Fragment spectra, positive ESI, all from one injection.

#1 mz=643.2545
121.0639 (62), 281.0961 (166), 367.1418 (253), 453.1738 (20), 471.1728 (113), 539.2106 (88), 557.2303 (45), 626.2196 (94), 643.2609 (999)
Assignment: Best ion formula, uncertain: C28H44NaO15+. This scan alone may not settle the call. tR 5.0 min.
Assigned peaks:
m/z 367.1418 C18H23O8+
m/z 643.2609 C28H44NaO15+ (precursor)
Possible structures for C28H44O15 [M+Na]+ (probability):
CC(O)CC(=O)OC(C)CC(=O)OC(C)CC(=O)OC(C)CC(=O)OC(C)CC(=O)OC(C)CC(=O)OC(C)CC(=O)O, p=42%
something else, p=58%

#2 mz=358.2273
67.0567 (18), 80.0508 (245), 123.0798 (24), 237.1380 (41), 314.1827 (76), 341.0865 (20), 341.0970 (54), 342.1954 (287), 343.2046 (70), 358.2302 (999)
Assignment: Likely formula C24H28N3 ([M]+, ion C24H28N3+). Class: Benzene and substituted derivatives. tR 4.8 min.
Assigned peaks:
m/z 80.0508 C5H6N+
m/z 237.1380 C16H17N2+
m/z 342.1954 C23H24N3+ (loss of CH4)
m/z 358.2302 C24H28N3+ (precursor)
Possible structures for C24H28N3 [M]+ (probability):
CNc1ccc(C(=C2C=CC(=[N+](C)C)C=C2)c2ccc(N(C)C)cc2)cc1, p=50%
something else, p=50%

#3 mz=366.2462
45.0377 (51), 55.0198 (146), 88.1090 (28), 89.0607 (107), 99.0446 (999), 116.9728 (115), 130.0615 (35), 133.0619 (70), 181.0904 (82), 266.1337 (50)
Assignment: [M+NH4]+ of C17H32O7; best candidate, uncertain: C=CC(=O)OCCOCCOCCOCCOCCOCCCC. tR 4.9 min.
Assigned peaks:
m/z 89.0607 C4H9O2+
m/z 99.0446 C5H7O2+
Possible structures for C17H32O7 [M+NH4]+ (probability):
C=CC(=O)OCCOCCOCCOCCOCCOCCCC, p=59%
something else, p=41%

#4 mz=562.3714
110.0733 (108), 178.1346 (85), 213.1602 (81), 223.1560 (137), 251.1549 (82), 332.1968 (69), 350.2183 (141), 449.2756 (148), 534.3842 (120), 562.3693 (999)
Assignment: Likely formula C28H47N7O5 ([M+H]+, ion C28H48N7O5+). Class: Carboxylic acids and derivatives. This scan alone may not settle the call. tR 4.7 min.
Assigned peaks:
m/z 178.1346 C10H16N3+
m/z 213.1602 C11H21N2O2+
m/z 251.1549 C17H19N2+
m/z 332.1968 C18H26N3O3+
m/z 350.2183 C17H28N5O3+
m/z 449.2756 C23H37N4O5+
m/z 562.3693 C28H48N7O5+ (precursor)

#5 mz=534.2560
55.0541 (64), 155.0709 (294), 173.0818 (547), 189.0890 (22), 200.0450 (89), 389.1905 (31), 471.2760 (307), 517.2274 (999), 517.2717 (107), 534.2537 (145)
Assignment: Likely formula C24H36O12 ([M+NH4]+, ion C24H40NO12+). This scan alone may not settle the call. tR 4.7 min.
Assigned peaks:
m/z 55.0541 C4H7+
m/z 155.0709 C8H11O3+
m/z 173.0818 C8H13O4+
m/z 517.2274 C24H37O12+ (loss of NH3)
m/z 534.2537 C24H40NO12+ (precursor)
Possible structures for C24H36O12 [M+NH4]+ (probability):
O=C1CCCCC(=O)OCCOC(=O)CCCCC(=O)OCCOC(=O)CCCCC(=O)OCCO1 (in silico), p=18%
something else, p=82%

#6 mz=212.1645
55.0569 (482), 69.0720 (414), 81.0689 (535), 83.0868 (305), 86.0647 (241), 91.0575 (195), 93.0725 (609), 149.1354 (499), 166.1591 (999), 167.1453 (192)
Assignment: Composition C12H22NO2+; not identified further. This scan alone may not settle the call. Much of the strong signal is not assigned to this ion. tR 4.4 min.

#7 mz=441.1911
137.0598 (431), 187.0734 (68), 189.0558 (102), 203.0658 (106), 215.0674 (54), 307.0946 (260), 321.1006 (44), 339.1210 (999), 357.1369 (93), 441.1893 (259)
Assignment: Likely COc1cc(C2Oc3c(OC)cc(C=CC=O)cc3C2COC(=O)CC(C)C)ccc1O (C25H28O7, [M+H]+). tR 4.9 min.
Assigned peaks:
m/z 137.0598 C8H9O2+
m/z 187.0734 C12H11O2+
m/z 189.0558 C11H9O3+
m/z 307.0946 C19H15O4+
m/z 339.1210 C20H19O5+ from *CC1c2cc(C=CC=O)cc(OC)c2OC1c1ccc(O)c(OC)c1
m/z 441.1893 C25H29O7+ (precursor)
Possible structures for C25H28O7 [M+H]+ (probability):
COc1cc(C2Oc3c(OC)cc(C=CC=O)cc3C2COC(=O)CC(C)C)ccc1O, p=72%
something else, p=28%

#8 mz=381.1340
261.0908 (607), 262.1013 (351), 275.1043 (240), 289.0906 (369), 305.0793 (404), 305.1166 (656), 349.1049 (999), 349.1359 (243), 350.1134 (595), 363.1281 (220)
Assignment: Best ion formula, uncertain: C22H21O6+. tR 4.8 min.
Assigned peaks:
m/z 261.0908 C18H13O2+
m/z 275.1043 C19H15O2+
m/z 305.0793 C19H13O4+ (loss of C3H8O2)
m/z 305.1166 C20H17O3+ (loss of C2H4O3)
m/z 349.1049 C21H17O5+ (loss of CH4O)

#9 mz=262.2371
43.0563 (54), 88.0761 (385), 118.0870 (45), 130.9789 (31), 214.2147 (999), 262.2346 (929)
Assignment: Best ion formula, uncertain: C14H32NO3+. tR 5.0 min.
Assigned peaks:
m/z 88.0761 C4H10NO+
m/z 118.0870 C5H12NO2+
m/z 214.2147 C13H28NO+ (loss of CH4O2)
m/z 262.2346 C14H32NO3+ (precursor)

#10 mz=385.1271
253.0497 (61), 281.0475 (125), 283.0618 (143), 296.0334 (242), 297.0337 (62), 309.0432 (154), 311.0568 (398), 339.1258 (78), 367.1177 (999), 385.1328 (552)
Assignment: Tentative formulas, best first: C19H18FN4O4+, score 0.40. Mass differences fit H2O to 367.1177. tR 4.6 min.

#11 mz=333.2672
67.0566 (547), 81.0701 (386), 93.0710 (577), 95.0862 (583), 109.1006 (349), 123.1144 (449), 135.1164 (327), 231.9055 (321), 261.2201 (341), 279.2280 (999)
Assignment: Low-mass fragments fit 95.0862 C7H11+, 93.0710 C7H9+, 81.0701 C6H9+. tR 4.9 min.

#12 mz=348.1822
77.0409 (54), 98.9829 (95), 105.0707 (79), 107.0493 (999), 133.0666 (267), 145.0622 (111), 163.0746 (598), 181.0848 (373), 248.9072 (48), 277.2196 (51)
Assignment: [M+NH4]+ of C19H22O5; best candidate, uncertain: OCC(O)COc1ccc(Cc2ccc(OCC3CO3)cc2)cc1. tR 4.5 min.
Assigned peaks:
m/z 105.0707 C8H9+
m/z 107.0493 C7H7O+
m/z 163.0746 C10H11O2+
m/z 181.0848 C10H13O3+
Possible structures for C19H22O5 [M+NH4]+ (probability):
OCC(O)COc1ccc(Cc2ccc(OCC3CO3)cc2)cc1, p=60%
something else, p=40%

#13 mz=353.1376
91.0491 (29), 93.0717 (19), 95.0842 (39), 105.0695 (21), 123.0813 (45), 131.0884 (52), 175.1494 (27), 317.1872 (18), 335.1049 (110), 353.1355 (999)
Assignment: Composition C19H22NaO5+; not identified further. Another ion of the same compound would help confirm this. tR 4.8 min.

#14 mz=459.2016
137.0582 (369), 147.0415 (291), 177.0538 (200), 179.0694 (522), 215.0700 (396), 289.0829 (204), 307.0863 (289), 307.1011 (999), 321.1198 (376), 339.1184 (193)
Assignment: Best ion formula, uncertain: C25H31O8+. Another ion of the same compound would help confirm this. tR 5.0 min.

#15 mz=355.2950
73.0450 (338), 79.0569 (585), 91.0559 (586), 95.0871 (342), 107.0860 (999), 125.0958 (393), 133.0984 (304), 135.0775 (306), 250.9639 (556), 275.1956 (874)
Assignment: Low-mass fragments fit 107.0860 C8H11+, 95.0871 C7H11+. tR 4.6 min.

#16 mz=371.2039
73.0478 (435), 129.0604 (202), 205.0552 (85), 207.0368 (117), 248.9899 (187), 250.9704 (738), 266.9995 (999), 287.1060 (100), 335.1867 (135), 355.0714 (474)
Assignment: Likely siloxane background ion. tR 4.9 min.

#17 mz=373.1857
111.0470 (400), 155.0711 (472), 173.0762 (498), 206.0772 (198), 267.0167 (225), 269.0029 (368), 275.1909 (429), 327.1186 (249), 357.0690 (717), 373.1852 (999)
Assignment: Composition C18H29O8+; not identified further. This scan alone may not settle the call. Much of the strong signal is not assigned to this ion. tR 4.7 min.

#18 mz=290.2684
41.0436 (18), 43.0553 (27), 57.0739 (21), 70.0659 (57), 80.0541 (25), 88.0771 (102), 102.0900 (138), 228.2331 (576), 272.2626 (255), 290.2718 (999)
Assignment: Likely formula C16H35NO3 ([M+H]+, ion C16H36NO3+). tR 4.9 min.
Assigned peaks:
m/z 43.0553 C3H7+
m/z 70.0659 C4H8N+
m/z 88.0771 C4H10NO+
m/z 102.0900 C5H12NO+
m/z 228.2331 C14H30NO+ (loss of C2H6O2)
m/z 290.2718 C16H36NO3+ (precursor)
Possible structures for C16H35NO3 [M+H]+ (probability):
N,N-bis(2-hydroxyethyl)dodecan-1-amine oxide, CCCCCCCCCCCC[N+]([O-])(CCO)CCO, p=23%
2-[decyl-[2-(2-hydroxyethoxy)ethyl]amino]ethanol, CCCCCCCCCCN(CCO)CCOCCO, p=21%
1-[bis(2-hydroxyethyl)amino]dodecan-2-ol, CCCCCCCCCCC(O)CN(CCO)CCO, p=5%
something else, p=51%

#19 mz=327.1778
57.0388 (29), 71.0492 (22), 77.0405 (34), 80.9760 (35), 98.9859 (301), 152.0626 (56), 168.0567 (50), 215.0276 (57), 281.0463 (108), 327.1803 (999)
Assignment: Best ion formula, uncertain: C15H28NaO6+. Another ion of the same compound would help confirm this. tR 4.9 min.

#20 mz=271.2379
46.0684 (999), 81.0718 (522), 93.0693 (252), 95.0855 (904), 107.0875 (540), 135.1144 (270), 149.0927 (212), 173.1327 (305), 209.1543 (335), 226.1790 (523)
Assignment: Mass differences fit C2H7N to 226.1790. tR 4.8 min.

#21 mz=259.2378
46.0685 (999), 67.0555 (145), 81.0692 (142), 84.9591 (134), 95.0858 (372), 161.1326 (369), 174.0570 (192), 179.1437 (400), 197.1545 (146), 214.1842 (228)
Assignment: Low-mass fragments fit 95.0858 C7H11+. tR 4.6 min.

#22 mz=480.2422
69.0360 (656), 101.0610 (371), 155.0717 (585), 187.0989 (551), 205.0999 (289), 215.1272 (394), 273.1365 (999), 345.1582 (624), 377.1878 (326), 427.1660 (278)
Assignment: Composition C21H38NO11+; not identified further. Class: Carboxylic acids and derivatives. This scan alone may not settle the call. tR 4.6 min.
Assigned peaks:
m/z 101.0610 C5H9O2+
m/z 155.0717 C8H11O3+
m/z 205.0999 C16H13+
m/z 215.1272 C11H19O4+

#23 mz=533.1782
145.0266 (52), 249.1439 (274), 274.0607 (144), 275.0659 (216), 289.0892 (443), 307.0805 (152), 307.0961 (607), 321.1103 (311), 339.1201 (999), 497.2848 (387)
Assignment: Tentative formulas, best first: C28H30NaO9+, score 0.14. tR 4.9 min.

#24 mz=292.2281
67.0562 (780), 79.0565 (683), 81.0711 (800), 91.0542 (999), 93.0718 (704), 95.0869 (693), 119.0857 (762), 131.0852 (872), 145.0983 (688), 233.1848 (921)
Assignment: Composition C18H30NO2+; not identified further. tR 4.5 min.

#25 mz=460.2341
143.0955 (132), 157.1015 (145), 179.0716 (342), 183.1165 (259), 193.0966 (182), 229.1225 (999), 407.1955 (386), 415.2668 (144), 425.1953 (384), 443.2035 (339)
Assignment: Best ion formula, uncertain: C25H34NO7+. tR 4.6 min.
Assigned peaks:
m/z 157.1015 C12H13+
m/z 179.0716 C10H11O3+
m/z 183.1165 C14H15+
m/z 229.1225 C15H17O2+
m/z 425.1953 C25H29O6+ (loss of H2O + NH3)
m/z 443.2035 C25H31O7+ (loss of NH3)

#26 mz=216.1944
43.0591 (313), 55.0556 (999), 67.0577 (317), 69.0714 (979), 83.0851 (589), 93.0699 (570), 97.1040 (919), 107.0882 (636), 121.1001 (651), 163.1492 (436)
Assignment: Composition C12H26NO2+; not identified further. This scan alone may not settle the call. tR 4.5 min.
Assigned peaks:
m/z 55.0556 C4H7+
m/z 69.0714 C5H9+
m/z 83.0851 C6H11+
m/z 93.0699 C7H9+
m/z 121.1001 C9H13+ (loss of C3H13NO2)
m/z 163.1492 C12H19+ (loss of 2 H2O + NH3)

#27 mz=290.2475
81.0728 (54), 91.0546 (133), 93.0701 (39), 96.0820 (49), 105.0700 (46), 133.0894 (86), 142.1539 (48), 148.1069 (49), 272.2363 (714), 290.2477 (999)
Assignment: [M+H]+ of C19H31NO; best candidate, uncertain: Preubetain B, CCCCCCCC1CC(O)C(Cc2ccccc2)N1C. tR 4.6 min.
Assigned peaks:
m/z 91.0546 C7H7+
m/z 93.0701 C7H9+
m/z 96.0820 C6H10N+
m/z 105.0700 C8H9+
m/z 272.2363 C19H30N+ (loss of H2O)
m/z 290.2477 C19H32NO+ (precursor)
Possible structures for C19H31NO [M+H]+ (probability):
Preubetain B, CCCCCCCC1CC(O)C(Cc2ccccc2)N1C, p=62%
something else, p=38%

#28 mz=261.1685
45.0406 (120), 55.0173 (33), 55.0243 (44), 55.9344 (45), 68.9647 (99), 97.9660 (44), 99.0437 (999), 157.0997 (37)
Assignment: Best ion formula, uncertain: C13H25O5+. This scan alone may not settle the call. tR 5.0 min.
Assigned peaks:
m/z 99.0437 C5H7O2+
Possible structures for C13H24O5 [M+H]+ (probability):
2-(2-butoxy-2-ethoxyethoxy)ethyl prop-2-enoate, C=CC(=O)OCCOCC(OCC)OCCCC, p=9%
2-(4-propoxybutoxymethoxy)ethyl prop-2-enoate, C=CC(=O)OCCOCOCCCCOCCC, p=3%
something else, p=88%

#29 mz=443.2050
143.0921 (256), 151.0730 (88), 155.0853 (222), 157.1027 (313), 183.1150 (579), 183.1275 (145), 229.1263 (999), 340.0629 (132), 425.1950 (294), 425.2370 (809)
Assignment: Best ion formula, uncertain: C25H31O7+. This scan alone may not settle the call. Much of the strong signal is not assigned to this ion. tR 4.6 min.

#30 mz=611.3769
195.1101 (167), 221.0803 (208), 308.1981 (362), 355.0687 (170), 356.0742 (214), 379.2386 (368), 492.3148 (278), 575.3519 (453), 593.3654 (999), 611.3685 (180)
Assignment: Mass differences fit H2O to 593.3654, 2 H2O to 575.3519. tR 5.0 min.

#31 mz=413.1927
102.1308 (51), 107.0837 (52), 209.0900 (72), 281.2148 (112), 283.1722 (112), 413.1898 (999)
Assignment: Best ion formula, uncertain: C22H30NaO6+. Another ion of the same compound would help confirm this. tR 5.0 min.

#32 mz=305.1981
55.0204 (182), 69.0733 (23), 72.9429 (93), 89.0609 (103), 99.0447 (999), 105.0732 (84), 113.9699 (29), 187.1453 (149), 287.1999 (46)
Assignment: Best ion formula, uncertain: C15H29O6+. tR 4.9 min.
Assigned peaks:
m/z 89.0609 C4H9O2+
m/z 99.0447 C5H7O2+

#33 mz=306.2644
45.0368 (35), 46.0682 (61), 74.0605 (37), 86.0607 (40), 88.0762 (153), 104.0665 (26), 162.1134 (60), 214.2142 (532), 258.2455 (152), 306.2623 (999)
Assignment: Best ion formula, uncertain: C16H36NO4+. tR 5.0 min.
Assigned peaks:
m/z 74.0605 C3H8NO+
m/z 86.0607 C4H8NO+
m/z 88.0762 C4H10NO+
m/z 162.1134 C7H16NO3+
m/z 214.2142 C13H28NO+ (loss of C3H8O3)
m/z 306.2623 C16H36NO4+ (precursor)
Possible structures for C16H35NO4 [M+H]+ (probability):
3-[decyl(2,3-dihydroxypropyl)amino]propane-1,2-diol, CCCCCCCCCCN(CC(O)CO)CC(O)CO, p=9%
CCCCCCCCCC[N+]([O-])(CCO)CCOCCO (in silico), p=6%
something else, p=85%

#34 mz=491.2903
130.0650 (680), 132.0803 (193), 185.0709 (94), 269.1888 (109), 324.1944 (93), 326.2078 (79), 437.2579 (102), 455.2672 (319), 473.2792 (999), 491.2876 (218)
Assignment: Likely formula C30H38N2O4 ([M+H]+, ion C30H39N2O4+). tR 4.9 min.
Assigned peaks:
m/z 130.0650 C9H8N+
m/z 132.0803 C9H10N+
m/z 185.0709 C11H9N2O+
m/z 269.1888 C19H25O+
m/z 324.1944 C21H26NO2+
m/z 326.2078 C21H28NO2+
m/z 437.2579 C30H33N2O+ (loss of 3 H2O)
m/z 455.2672 C30H35N2O2+ (loss of 2 H2O)
m/z 473.2792 C30H37N2O3+ (loss of H2O)
m/z 491.2876 C30H39N2O4+ (precursor)

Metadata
Source given for the study: unidentified soil organisms
Mass spectrometer: TripleTOF 5600
Sample metadata: material: soil; method: positive mode, TripleTOF 5600
Title: Nitrogen deposition soil samples
